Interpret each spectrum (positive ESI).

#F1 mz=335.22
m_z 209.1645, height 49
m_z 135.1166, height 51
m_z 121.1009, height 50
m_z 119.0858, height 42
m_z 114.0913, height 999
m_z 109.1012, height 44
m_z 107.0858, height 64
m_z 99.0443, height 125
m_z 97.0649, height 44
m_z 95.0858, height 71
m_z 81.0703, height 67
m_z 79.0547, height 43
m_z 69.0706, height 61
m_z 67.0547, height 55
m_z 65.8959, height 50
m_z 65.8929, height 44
Fragments with one fitting formula: 114.0913 C6H12NO+, 107.0858 C8H11+, 99.0443 C5H7O2+, 95.0858 C7H11+, 81.0703 C6H9+, 69.0706 C5H9+, 67.0547 C5H7+. tR 2.8 min.

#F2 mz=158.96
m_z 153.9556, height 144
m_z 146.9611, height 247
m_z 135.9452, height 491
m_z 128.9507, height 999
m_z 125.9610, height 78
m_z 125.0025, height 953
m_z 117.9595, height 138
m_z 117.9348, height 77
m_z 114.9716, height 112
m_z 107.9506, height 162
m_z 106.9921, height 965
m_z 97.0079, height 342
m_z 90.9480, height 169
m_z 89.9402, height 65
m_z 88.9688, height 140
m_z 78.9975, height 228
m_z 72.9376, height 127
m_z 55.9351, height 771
Reads as inorganic or metal-containing ion. (p = 0.80). tR 2.8 min.

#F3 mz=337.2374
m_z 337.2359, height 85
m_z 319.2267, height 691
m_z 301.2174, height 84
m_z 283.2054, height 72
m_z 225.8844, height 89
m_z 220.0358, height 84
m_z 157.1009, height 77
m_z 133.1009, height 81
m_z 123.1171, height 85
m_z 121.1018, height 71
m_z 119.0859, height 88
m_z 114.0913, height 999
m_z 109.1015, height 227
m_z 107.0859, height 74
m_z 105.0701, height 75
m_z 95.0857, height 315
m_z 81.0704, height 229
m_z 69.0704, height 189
Fragments with one fitting formula: 133.1009 C10H13+, 123.1171 C9H15+, 119.0859 C9H11+, 114.0913 C6H12NO+, 109.1015 C8H13+, 107.0859 C8H11+, 105.0701 C8H9+, 95.0857 C7H11+, 81.0704 C6H9+, 69.0704 C5H9+. tR 2.8 min.

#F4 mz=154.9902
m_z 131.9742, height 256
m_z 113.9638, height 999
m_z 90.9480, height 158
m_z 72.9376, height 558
Reads as inorganic or metal-containing ion. (p = 0.80). tR 2.9 min.

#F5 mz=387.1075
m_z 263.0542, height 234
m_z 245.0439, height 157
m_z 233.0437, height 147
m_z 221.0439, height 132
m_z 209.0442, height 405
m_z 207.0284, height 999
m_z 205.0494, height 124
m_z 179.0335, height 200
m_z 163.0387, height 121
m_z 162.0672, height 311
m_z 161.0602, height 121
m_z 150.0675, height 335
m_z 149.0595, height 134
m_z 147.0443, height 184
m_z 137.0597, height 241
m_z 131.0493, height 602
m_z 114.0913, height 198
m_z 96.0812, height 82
Fragments with one fitting formula: 114.0913 C6H12NO+, 96.0812 C6H10N+. tR 2.9 min.

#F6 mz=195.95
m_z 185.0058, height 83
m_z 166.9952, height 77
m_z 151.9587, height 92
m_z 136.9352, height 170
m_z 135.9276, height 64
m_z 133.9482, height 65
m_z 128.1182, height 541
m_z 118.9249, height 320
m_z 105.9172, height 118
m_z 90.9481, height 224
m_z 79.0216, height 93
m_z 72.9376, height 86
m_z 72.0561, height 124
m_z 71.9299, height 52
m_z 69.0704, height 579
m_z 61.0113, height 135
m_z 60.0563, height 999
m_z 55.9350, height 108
Reads as iron adduct ion (FeC4H4N4S+). A better scan would help confirm this. (p = 0.95). tR 2.9 min.

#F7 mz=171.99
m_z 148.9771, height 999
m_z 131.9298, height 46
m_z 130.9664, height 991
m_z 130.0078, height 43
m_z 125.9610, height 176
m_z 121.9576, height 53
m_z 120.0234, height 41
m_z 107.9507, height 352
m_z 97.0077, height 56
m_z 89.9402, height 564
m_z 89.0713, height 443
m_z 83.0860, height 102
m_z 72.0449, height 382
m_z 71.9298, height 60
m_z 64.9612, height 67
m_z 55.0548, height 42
Reads as inorganic or metal-containing ion. (p = 0.80). tR 2.9 min.

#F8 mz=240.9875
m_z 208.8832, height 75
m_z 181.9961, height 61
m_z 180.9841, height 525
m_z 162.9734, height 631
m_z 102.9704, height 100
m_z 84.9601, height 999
Reads as inorganic or metal-containing ion. (p = 0.80). tR 2.9 min.

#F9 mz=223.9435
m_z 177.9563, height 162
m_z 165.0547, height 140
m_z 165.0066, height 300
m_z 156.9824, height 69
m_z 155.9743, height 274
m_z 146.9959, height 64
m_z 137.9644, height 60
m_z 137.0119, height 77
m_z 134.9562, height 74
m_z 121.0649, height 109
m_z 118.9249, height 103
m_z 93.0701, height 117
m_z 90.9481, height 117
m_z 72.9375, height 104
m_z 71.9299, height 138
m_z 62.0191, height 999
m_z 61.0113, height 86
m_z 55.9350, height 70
Reads as inorganic or metal-containing ion. (p = 0.80). tR 2.9 min.

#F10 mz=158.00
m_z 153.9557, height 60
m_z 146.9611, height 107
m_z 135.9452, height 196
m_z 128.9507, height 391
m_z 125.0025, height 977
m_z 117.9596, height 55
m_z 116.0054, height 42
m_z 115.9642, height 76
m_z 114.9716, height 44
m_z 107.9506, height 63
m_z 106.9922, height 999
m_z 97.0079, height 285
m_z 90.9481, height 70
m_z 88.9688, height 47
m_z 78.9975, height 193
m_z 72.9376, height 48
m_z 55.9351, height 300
Reads as inorganic or metal-containing ion. (p = 0.80). tR 2.9 min.

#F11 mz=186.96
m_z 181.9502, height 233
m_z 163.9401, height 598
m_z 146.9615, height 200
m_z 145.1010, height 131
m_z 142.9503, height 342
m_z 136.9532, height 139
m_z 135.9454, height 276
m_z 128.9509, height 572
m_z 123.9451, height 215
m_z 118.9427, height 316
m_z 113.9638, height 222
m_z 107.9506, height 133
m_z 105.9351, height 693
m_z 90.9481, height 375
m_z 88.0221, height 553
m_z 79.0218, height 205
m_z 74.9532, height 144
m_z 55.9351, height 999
Reads as inorganic or metal-containing ion. (p = 0.80). tR 2.9 min.

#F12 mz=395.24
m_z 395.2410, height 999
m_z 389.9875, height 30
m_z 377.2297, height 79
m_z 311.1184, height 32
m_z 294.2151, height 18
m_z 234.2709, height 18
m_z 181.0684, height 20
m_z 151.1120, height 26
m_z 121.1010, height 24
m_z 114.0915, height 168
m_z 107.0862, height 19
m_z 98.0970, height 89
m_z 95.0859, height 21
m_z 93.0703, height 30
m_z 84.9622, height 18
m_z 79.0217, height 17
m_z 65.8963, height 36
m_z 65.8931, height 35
Fragments with one fitting formula: 151.1120 C10H15O+, 114.0915 C6H12NO+, 107.0862 C8H11+, 98.0970 C6H12N+, 95.0859 C7H11+, 93.0703 C7H9+. tR 2.9 min.

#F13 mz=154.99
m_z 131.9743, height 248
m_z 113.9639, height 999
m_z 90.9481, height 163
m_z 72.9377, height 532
Reads as inorganic or metal-containing ion. (p = 0.80). tR 2.9 min.

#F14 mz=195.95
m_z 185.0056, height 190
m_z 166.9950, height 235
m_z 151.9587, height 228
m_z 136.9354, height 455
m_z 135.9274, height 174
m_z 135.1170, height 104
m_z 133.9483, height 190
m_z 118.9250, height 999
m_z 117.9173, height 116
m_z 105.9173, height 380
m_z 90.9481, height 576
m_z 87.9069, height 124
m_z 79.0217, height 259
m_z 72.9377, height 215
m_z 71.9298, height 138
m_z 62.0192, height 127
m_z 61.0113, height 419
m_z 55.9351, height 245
Reads as inorganic or metal-containing ion. (p = 0.80). tR 2.9 min.

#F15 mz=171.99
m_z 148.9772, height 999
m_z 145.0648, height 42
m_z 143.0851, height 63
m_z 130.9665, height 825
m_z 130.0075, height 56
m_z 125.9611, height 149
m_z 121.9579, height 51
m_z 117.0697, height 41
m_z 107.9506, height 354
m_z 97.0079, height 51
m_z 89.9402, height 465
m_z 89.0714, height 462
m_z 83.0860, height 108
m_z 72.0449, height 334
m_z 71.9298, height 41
Reads as inorganic or metal-containing ion. (p = 0.80). tR 2.9 min.

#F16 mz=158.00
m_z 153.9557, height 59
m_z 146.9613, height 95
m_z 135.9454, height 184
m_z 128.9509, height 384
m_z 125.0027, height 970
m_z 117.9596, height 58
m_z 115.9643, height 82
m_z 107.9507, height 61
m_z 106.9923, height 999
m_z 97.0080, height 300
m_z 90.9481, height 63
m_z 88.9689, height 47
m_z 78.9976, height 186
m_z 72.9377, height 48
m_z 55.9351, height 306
Reads as inorganic or metal-containing ion. (p = 0.80). tR 2.9 min.

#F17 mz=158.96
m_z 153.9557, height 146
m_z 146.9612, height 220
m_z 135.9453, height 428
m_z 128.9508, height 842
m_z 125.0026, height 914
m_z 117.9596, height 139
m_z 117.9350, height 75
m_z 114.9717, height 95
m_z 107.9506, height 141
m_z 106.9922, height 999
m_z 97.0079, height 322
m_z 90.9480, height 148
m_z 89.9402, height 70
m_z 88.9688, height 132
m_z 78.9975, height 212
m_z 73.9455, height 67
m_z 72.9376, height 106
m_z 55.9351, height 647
Reads as inorganic or metal-containing ion. (p = 0.80). tR 3.0 min.

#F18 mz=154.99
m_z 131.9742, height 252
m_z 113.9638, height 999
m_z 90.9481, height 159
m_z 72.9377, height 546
Reads as inorganic or metal-containing ion. (p = 0.80). tR 3.0 min.

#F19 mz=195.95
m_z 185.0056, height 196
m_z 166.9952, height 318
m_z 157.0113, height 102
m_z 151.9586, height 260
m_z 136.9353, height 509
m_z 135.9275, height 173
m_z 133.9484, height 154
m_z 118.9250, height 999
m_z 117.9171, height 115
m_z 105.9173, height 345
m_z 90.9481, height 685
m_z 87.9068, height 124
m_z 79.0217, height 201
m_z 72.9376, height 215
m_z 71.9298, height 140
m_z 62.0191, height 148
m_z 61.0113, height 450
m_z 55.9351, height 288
Reads as inorganic or metal-containing ion. (p = 0.80). tR 3.0 min.

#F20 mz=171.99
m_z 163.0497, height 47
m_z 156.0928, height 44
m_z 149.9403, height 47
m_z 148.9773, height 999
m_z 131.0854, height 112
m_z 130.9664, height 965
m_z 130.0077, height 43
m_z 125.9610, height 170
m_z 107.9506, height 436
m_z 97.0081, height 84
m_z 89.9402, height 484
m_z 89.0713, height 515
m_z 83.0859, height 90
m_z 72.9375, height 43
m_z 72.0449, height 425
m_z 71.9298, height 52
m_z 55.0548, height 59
Reads as inorganic or metal-containing ion. (p = 0.80). tR 3.0 min.

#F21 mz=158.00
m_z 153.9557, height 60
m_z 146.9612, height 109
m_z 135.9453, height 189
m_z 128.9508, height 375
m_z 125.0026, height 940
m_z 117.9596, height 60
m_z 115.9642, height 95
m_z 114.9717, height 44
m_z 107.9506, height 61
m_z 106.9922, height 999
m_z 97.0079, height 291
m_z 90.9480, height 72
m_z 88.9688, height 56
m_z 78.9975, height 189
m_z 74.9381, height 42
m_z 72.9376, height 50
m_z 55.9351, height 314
Reads as inorganic or metal-containing ion. (p = 0.80). tR 3.0 min.

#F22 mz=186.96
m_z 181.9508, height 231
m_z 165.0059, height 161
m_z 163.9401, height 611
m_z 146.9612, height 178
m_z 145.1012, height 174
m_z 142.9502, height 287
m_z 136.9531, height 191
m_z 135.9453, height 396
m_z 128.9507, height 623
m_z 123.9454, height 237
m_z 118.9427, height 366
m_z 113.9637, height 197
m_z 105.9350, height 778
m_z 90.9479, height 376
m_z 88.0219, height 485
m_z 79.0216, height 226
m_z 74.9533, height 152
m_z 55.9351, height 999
Reads as inorganic or metal-containing ion. (p = 0.80). tR 3.0 min.

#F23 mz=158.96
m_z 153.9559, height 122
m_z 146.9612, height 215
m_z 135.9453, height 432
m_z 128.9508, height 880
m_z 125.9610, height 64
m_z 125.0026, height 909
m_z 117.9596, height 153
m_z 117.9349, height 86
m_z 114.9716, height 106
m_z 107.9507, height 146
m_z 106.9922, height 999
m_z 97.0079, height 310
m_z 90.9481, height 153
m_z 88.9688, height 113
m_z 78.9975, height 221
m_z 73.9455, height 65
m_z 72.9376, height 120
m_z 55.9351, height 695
Reads as inorganic or metal-containing ion. (p = 0.80). tR 3.0 min.

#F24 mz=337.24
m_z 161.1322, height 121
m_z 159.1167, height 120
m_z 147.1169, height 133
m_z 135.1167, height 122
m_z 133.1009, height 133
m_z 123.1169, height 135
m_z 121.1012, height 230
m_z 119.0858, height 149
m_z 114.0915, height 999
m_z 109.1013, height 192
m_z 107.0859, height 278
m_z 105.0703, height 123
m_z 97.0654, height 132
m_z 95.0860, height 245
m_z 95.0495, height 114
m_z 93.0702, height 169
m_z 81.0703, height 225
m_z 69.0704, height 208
Fragments with one fitting formula: 159.1167 C12H15+, 147.1169 C11H15+, 133.1009 C10H13+, 123.1169 C9H15+, 119.0858 C9H11+, 114.0915 C6H12NO+, 109.1013 C8H13+, 107.0859 C8H11+, 105.0703 C8H9+, 97.0654 C6H9O+, 95.0860 C7H11+, 95.0495 C6H7O+, 93.0702 C7H9+, 81.0703 C6H9+, 69.0704 C5H9+. tR 3.0 min.

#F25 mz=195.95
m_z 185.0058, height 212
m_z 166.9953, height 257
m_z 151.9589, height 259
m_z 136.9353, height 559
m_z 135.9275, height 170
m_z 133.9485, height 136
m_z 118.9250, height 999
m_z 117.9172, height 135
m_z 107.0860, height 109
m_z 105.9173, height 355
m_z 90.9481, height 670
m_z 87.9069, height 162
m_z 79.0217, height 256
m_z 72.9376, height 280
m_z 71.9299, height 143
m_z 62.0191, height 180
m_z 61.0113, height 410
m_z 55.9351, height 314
Reads as inorganic or metal-containing ion. (p = 0.80). tR 3.0 min.

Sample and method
Organism or sample type: Euphorbiaceae
Acquired on: Q-Exactive Plus
Preparation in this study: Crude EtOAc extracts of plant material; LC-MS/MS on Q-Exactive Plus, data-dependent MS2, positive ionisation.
Method: Q-Exactive Plus, ddMS2, positive mode
Material: plant crude extract
Setting: New Caledonia
Extract: ethyl acetate
Dataset: New Caledonian Euphorbiaceae part2
